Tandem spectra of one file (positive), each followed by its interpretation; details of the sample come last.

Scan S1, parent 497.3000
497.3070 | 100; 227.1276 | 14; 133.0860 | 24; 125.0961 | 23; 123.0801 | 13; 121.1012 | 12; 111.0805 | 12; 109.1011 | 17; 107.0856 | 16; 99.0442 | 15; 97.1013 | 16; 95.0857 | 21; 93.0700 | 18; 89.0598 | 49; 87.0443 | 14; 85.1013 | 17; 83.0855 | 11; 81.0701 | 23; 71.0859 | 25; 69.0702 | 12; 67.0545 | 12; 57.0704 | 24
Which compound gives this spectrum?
Fragments with one fitting formula: 133.0860 C6H13O3+, 121.1012 C9H13+, 111.0805 C7H11O+, 109.1011 C8H13+, 107.0856 C8H11+, 99.0442 C5H7O2+, 97.1013 C7H13+, 95.0857 C7H11+, 93.0700 C7H9+, 89.0598 C4H9O2+, 87.0443 C4H7O2+, 85.1013 C6H13+, 83.0855 C6H11+, 81.0701 C6H9+, 71.0859 C5H11+, 69.0702 C5H9+, 67.0545 C5H7+, 57.0704 C4H9+. Commonly read as 133.0860 (polyethylene glycol unit), 89.0598 (polyethylene glycol unit), though other structures fit. Tentative formulas, best first: C27H46O6P+, score 0.12. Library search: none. RT = 4.2 min

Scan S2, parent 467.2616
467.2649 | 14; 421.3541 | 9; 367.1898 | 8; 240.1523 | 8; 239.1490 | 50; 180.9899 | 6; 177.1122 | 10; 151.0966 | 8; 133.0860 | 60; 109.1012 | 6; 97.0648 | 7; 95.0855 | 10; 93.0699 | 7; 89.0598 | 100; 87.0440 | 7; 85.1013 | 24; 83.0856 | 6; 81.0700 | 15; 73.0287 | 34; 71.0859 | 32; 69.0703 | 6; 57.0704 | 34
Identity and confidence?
C23H40NaO8+; most likely C23H40O8 as [M+Na]+. No structure assigned. This ion alone may not settle the call. RT = 5.2 min.
Peaks: m/z 57.0704 C4H9+ | m/z 69.0703 C5H9+ | m/z 71.0859 C5H11+ | m/z 73.0287 C3H5O2+ | m/z 81.0700 C6H9+ | m/z 83.0856 C6H11+ | m/z 85.1013 C6H13+ | m/z 87.0440 C4H7O2+ | m/z 89.0598 C4H9O2+ | m/z 93.0699 C7H9+ | m/z 95.0855 C7H11+ | m/z 97.0648 C6H9O+ | m/z 109.1012 C8H13+ | m/z 133.0860 C6H13O3+ | m/z 151.0966 C6H15O4+ | m/z 177.1122 C8H17O4+ | m/z 239.1490 C10H23O6+ | m/z 467.2649 C23H40NaO8+ precursor

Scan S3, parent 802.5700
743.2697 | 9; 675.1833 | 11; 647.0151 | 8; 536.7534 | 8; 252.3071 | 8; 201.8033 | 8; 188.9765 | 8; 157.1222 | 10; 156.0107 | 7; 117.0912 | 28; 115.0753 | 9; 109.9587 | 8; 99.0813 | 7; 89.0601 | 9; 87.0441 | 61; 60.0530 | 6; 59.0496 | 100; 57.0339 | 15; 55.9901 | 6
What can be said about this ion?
Fragments with one fitting formula: 117.0912 C6H13O2+, 99.0813 C6H11O+, 89.0601 C4H9O2+, 87.0441 C4H7O2+, 59.0496 C3H7O+, 57.0339 C3H5O+. No formula scored well. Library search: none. RT = 5.9 min

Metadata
Species: Homo sapiens
Acquired on: Q Exactive
Material: arm skin swab
Method: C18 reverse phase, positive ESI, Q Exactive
Time: day 1
Extract: ethanol-water (9:1)
Repository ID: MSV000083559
